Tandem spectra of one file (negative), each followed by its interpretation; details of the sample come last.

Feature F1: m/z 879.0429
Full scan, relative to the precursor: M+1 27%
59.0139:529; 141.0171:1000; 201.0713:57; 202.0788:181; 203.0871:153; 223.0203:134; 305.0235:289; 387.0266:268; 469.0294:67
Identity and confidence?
Probably not a sample metabolite as such: salt cluster ion, C22H33O22Na10-. It comes off at 4.2 min. Energy setting: 40.

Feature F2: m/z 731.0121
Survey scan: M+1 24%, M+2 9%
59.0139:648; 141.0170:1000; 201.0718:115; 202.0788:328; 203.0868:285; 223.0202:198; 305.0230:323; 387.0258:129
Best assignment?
Probably not a sample metabolite as such: salt cluster ion, C16H27O20PNa7-. It comes off at 4.1 min. Energy setting: 40.

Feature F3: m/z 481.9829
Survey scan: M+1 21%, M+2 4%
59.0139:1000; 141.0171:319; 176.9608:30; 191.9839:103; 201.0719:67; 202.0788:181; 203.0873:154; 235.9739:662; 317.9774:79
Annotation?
Probably not a sample metabolite as such: salt cluster ion, C10H17NO12PNa3K-. It comes off at 4.1 min. Energy setting: 40.

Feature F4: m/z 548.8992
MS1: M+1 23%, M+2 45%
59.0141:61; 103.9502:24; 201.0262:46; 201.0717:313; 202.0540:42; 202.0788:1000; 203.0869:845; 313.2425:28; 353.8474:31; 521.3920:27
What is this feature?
Probably not a sample metabolite as such: salt cluster ion, C6H8O14F6P2Na3-. This scan alone may not settle the call. It comes off at 3.9 min. Energy setting: 40.

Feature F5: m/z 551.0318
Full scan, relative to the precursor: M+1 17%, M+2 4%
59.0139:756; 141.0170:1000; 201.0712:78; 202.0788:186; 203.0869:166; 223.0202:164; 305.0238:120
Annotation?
Probably not a sample metabolite as such: salt cluster ion, C14H21O14Na6-. It comes off at 4.3 min. Energy setting: 40.

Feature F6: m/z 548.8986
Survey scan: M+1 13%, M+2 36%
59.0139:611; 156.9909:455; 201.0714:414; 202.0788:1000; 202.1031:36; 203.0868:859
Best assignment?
Probably not a sample metabolite as such: salt cluster ion, C6H8O14F6P2Na3-. It comes off at 3.8 min. Energy setting: 40.

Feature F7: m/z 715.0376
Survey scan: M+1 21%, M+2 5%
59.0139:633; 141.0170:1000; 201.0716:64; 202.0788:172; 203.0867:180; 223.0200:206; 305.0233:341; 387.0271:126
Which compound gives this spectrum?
Probably not a sample metabolite as such: salt cluster ion, C18H27O18Na8-. It comes off at 4.3 min. Energy setting: 40.

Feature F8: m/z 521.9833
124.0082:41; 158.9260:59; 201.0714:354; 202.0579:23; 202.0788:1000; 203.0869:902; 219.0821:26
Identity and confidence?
The ion is C10H15N5O14P3-. It comes off at 4.0 min. Energy setting: 40.

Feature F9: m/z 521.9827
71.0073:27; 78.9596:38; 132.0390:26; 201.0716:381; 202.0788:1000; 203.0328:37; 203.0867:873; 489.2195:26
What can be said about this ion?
The ion is C10H15N5O14P3-. It comes off at 3.8 min. Energy setting: 40.

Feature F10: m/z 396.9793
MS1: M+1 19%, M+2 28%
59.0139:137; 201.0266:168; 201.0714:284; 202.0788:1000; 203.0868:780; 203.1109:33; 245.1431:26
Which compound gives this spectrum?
Fragments with one fitting formula: 59.0139 C2H3O2-. Tentative formulas, best first: C16H12ClO6P2- (79% of fragment height). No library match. It comes off at 3.9 min. Energy setting: 40.

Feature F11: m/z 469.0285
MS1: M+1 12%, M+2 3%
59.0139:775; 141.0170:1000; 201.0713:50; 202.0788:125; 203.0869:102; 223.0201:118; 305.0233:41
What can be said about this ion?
Probably not a sample metabolite as such: salt cluster ion, C12H18O12Na5-. It comes off at 4.2 min. Energy setting: 40.

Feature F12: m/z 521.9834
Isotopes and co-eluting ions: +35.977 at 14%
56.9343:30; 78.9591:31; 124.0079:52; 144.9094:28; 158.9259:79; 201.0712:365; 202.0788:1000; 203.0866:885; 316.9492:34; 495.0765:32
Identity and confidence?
The ion is C10H15N5O14P3-. It comes off at 4.1 min. Energy setting: 40.

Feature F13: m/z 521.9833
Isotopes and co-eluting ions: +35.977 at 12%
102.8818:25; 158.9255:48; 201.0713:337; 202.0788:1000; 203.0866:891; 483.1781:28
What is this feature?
The ion is C10H15N5O14P3-. It comes off at 3.9 min. Energy setting: 40.

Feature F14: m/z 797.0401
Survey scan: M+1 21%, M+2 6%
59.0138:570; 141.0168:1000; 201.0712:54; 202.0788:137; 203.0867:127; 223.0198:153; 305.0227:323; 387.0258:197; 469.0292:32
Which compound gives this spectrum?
Probably not a sample metabolite as such: salt cluster ion, C20H30O20Na9-. It comes off at 4.2 min. Energy setting: 40.

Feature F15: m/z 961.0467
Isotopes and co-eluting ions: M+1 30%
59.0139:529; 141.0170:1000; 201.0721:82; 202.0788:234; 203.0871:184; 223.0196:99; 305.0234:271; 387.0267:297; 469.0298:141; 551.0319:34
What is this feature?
Probably not a sample metabolite as such: salt cluster ion, C24H36O24Na11-. It comes off at 4.2 min. Energy setting: 40.

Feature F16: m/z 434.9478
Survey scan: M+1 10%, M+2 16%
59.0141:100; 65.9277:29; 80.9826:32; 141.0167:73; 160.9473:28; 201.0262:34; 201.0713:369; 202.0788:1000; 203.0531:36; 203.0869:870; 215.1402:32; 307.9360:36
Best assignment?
Probably not a sample metabolite as such: salt cluster ion, C8H15O12PNaK2-. This scan alone may not settle the call. It comes off at 4.0 min. Energy setting: 40.

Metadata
MS platform: Thermo Orbitrap Exploris 120
Preparation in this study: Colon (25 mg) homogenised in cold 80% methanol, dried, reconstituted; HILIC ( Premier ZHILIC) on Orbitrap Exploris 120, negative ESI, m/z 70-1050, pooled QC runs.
Run type: pooled QC
Run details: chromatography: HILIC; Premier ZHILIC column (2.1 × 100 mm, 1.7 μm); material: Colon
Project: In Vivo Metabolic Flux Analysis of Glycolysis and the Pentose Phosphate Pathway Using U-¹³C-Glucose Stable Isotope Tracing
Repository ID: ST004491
